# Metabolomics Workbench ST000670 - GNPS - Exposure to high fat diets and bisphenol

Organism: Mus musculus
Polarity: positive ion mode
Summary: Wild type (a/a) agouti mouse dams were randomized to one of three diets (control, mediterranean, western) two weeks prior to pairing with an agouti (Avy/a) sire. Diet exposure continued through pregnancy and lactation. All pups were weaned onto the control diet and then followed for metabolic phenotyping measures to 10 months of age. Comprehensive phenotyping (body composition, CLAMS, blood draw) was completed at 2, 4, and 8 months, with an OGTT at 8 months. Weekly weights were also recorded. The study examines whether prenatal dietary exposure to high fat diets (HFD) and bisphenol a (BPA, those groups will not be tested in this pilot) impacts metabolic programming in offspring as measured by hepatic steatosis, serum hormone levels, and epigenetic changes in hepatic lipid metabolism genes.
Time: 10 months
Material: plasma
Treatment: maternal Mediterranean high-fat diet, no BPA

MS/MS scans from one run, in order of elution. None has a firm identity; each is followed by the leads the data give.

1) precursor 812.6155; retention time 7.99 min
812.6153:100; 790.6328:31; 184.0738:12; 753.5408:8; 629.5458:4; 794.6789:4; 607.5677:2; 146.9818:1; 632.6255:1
The ion is C44H88NNaO8P+.

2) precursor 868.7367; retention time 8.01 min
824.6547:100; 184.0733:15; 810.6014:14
Tentative composition C55H98NO6+. A better scan would help confirm this. Much of the strong signal is not assigned to this ion.

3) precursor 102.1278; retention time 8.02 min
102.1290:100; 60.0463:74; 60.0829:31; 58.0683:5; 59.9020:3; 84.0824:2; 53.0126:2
Tentative composition C6H16N+.

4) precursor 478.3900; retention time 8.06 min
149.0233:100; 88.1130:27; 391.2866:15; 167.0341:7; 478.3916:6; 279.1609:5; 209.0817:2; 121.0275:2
Tentative composition C29H52NO4+. A better scan would help confirm this. Confidence 0.81.
Peaks: 478.3916: C29H52NO4+ precursor; 391.2866: C24H39O4+ loss of C5H13N; 279.1609: C16H23O4+ loss of C13H29N; 167.0341: C8H7O4+; 149.0233: C8H5O3+; 88.1130: C5H14N+

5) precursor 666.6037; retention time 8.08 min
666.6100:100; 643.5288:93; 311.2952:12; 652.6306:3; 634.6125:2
Tentative composition C41H80NO5+.

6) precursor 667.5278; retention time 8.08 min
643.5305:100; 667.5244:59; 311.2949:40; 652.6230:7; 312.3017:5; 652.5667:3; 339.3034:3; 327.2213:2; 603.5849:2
Tentative composition C41H72NaO5+.
Peaks: 667.5244: C41H72NaO5+ precursor; 311.2949: C20H39O2+

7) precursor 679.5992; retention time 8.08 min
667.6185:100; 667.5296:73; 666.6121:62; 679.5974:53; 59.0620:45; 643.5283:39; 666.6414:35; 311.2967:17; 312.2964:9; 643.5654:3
Reads as inorganic or metal-containing ion. A better scan would help confirm this. Confidence 0.78.

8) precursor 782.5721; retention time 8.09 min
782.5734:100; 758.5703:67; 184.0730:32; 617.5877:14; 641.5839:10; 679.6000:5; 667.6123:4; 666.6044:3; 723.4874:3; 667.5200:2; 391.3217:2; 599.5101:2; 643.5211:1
Tentative composition C44H81NO8P+.

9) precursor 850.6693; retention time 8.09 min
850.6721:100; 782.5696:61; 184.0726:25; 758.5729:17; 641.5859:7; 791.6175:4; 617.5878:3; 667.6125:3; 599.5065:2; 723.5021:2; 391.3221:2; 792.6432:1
Tentative composition C50H93NO7P+.

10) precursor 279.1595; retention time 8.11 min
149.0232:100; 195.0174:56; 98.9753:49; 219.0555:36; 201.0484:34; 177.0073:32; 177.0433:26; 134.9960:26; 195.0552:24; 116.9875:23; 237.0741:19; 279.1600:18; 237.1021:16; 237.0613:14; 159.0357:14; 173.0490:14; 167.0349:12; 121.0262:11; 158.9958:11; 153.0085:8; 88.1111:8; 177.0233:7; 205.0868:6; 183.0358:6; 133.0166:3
Likely formula C16H22O4 ([M+H]+, ion C16H23O4+). Much of the strong signal is not assigned to this ion.

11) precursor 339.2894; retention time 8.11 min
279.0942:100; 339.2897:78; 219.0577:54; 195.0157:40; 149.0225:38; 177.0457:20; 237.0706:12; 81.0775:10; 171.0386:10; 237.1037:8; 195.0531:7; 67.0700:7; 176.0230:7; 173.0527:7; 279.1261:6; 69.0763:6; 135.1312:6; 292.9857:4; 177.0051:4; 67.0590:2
The ion is C21H39O3+. A better scan would help confirm this. Much of the strong signal is not assigned to this ion.

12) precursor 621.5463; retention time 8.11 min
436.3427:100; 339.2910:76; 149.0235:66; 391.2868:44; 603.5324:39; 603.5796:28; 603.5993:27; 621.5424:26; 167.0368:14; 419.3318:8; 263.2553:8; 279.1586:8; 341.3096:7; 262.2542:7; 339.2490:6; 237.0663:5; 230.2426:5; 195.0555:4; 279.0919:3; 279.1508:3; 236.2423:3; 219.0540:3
Tentative composition C39H73O5+.

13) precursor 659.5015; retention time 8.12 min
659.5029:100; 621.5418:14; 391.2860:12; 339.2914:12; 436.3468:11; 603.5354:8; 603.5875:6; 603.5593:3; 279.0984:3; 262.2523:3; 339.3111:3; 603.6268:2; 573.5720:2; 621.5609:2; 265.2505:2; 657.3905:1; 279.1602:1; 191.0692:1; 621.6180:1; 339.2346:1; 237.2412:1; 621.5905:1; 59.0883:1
The ion is C39H72KO5+. This ion alone may not settle the call. Confidence 0.98.
Peaks: 659.5029: C39H72KO5+ precursor; 603.5354: C39H71O4+ loss of HKO; 391.2860: C24H39O4+; 339.2914: C21H39O3+; 279.1602: C16H23O4+; 279.0984: C13H20KO4+; 265.2505: C18H33O+; 191.0692: C11H11O3+

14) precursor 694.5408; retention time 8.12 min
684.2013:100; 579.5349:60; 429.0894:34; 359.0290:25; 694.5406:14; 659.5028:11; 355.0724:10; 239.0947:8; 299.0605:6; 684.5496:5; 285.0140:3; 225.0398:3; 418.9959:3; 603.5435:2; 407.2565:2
The ion is C37H77NO8P+. Much of the strong signal is not assigned to this ion.

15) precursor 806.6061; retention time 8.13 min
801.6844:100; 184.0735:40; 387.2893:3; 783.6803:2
Tentative composition C45H86NNaO7P+. This ion alone may not settle the call. Much of the strong signal is not assigned to this ion.

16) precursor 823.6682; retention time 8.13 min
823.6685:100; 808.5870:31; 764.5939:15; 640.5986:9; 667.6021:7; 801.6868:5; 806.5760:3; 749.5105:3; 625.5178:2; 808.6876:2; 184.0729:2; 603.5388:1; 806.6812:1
The ion is C46H93N2NaO6P+. A better scan would help confirm this.

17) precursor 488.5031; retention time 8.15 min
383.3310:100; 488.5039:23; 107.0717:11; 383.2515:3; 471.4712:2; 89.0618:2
Tentative composition C30H66NO3+. A better scan would help confirm this. Much of the strong signal is not assigned to this ion.

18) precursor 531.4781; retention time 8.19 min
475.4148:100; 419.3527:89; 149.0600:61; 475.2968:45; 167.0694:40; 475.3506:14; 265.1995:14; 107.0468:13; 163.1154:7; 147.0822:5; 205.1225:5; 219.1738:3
Likely Irganox 1076, CCCCCCCCCCCCCCCCCCOC(=O)CCc1cc(C(C)(C)C)c(O)c(C(C)(C)C)c1 or a close isomer (C35H62O3, [M+H]+). Confidence 0.75.
Peaks: 475.4148: C31H55O3+ loss of C4H8; 419.3527: C27H47O3+ loss of C8H16; 205.1225: C13H17O2+; 167.0694: C9H11O3+; 149.0600: C9H9O2+; 147.0822: C10H11O+
Candidates for C35H62O3 [M+H]+, with the chance of each: 75% Irganox 1076, CCCCCCCCCCCCCCCCCCOC(=O)CCc1cc(C(C)(C)C)c(O)c(C(C)(C)C)c1; 25% something else

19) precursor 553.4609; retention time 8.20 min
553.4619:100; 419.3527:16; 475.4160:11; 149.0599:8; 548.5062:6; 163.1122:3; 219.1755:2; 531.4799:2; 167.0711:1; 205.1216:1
Likely Irganox 1076, CCCCCCCCCCCCCCCCCCOC(=O)CCc1cc(C(C)(C)C)c(O)c(C(C)(C)C)c1 or a close isomer (C35H62O3, [M+Na]+). Likely class: Fatty Acyls. This ion alone may not settle the call. Confidence 0.76.
Peaks: 553.4619: C35H62NaO3+ precursor; 219.1755: C15H23O+; 167.0711: C9H11O3+; 163.1122: C11H15O+; 149.0599: C9H9O2+
